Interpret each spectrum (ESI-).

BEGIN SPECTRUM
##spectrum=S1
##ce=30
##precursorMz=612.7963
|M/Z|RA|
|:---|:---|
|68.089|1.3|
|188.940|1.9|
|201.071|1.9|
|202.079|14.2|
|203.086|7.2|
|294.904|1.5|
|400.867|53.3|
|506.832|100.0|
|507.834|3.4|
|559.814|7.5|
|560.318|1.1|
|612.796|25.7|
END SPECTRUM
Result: Likely inorganic or metal-containing ion. Estimated probability 0.80. Retention 467 s.

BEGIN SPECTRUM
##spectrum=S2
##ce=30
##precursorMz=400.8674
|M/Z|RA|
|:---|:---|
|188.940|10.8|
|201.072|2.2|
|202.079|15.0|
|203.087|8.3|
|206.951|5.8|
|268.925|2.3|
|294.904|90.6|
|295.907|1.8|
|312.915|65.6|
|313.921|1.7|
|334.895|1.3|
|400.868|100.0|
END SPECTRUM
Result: Likely inorganic or metal-containing ion. Estimated probability 0.80. Retention 469 s.

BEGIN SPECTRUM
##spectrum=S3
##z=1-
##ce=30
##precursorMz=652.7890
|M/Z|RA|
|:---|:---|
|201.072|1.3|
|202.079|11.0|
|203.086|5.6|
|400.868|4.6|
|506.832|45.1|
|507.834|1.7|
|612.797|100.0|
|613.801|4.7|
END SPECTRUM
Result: Likely inorganic or metal-containing ion. Estimated probability 0.80. Retention 470 s.

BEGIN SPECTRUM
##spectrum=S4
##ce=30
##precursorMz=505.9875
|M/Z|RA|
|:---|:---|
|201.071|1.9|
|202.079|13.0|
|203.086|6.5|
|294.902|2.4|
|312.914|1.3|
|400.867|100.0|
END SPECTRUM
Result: Likely inorganic or metal-containing ion. Estimated probability 0.80. Retention 470 s.

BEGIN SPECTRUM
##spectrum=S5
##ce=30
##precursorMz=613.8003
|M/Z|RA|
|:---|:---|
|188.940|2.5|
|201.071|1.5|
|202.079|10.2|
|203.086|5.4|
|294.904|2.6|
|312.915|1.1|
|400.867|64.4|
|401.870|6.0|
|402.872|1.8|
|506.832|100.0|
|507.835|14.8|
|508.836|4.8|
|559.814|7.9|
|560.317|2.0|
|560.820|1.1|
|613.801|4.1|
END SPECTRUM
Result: Likely inorganic or metal-containing ion. Estimated probability 0.80. Retention 470 s.

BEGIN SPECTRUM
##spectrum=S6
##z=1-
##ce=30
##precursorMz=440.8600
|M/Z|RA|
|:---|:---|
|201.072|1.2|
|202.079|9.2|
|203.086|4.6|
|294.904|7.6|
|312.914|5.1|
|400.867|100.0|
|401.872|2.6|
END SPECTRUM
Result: Likely inorganic or metal-containing ion. Estimated probability 0.80. Retention 471 s.

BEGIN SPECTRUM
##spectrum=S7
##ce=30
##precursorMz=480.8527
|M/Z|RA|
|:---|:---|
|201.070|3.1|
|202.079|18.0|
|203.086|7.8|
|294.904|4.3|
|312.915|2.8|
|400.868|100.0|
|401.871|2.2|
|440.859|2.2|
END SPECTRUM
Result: Likely inorganic or metal-containing ion. Estimated probability 0.80. Retention 471 s.

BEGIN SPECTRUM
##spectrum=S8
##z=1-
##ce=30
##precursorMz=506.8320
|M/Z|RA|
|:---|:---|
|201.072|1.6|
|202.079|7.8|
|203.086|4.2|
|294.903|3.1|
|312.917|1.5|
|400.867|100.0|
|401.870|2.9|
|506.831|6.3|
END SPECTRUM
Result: Likely inorganic or metal-containing ion. Estimated probability 0.80. Retention 472 s.

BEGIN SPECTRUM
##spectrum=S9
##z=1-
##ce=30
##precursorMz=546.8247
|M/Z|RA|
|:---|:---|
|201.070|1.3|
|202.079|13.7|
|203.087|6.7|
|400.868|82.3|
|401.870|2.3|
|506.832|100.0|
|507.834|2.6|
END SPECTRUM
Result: Likely inorganic or metal-containing ion. Estimated probability 0.80. Retention 472 s.

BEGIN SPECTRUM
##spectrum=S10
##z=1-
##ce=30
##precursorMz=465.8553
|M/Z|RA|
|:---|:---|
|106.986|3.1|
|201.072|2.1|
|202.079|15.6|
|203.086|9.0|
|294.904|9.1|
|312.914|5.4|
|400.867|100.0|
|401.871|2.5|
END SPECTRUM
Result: Likely inorganic or metal-containing ion. Estimated probability 0.80. Retention 473 s.

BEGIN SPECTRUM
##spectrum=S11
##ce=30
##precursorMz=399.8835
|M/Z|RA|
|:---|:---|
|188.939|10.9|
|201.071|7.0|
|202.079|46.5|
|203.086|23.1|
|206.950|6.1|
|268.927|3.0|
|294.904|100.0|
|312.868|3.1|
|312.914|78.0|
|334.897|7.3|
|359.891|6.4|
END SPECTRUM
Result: Likely inorganic or metal-containing ion. Estimated probability 0.80. Retention 474 s.

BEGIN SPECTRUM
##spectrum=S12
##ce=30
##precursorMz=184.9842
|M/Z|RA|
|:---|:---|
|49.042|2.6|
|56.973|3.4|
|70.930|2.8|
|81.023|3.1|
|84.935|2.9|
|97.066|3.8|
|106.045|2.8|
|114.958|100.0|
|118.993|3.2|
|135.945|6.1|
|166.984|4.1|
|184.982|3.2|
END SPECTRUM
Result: Likely inorganic or metal-containing ion. Estimated probability 0.80. The spectrum may be mixed. Retention 477 s.

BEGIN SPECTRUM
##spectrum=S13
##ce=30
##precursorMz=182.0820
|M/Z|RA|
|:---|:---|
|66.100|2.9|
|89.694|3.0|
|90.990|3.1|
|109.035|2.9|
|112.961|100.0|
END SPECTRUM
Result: Ion formula probably C9H12NO3-. This ion alone may not settle the call. Some main peaks are unassigned, so the spectrum may be mixed. Retention 484 s.

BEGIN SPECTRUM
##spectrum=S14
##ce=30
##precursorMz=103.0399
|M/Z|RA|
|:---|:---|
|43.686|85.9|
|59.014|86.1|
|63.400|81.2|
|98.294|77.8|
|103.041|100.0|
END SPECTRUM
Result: Composition C4H7O3-; not identified further. A better scan would help confirm this. Retention 495 s.

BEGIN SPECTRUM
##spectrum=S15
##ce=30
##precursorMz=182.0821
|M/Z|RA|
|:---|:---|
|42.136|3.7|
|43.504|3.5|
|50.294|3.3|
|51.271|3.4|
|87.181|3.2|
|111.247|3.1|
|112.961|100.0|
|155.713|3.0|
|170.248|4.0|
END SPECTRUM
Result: Composition C9H12NO3-; not identified further. This ion alone may not settle the call. Some main peaks are unassigned, so the spectrum may be mixed. Retention 501 s.

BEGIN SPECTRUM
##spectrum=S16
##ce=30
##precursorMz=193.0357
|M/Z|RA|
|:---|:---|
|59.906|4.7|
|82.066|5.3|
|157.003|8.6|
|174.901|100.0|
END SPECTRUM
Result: Likely inorganic or metal-containing ion. Estimated probability 0.65. The spectrum may be mixed. Retention 503 s.

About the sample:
Instrument: Thermo Orbitrap Exploris 120
Study design: Untargeted metabolomics of wild-type and CRISPR TIGAR-knockout HT-29 Cl.16E goblet-like colon cells grown in bicarbonate-free DMEM with dialyzed serum. The design compares knockout with wild type, three biological replicates each, to see effects on the pentose phosphate pathway.
Run type: pooled QC
Sample metadata: chromatography: HILIC; ACQUITY UPLC BEH Amide (150 x 2.1 mm, 1.7 μm); material: Tumor cells
Data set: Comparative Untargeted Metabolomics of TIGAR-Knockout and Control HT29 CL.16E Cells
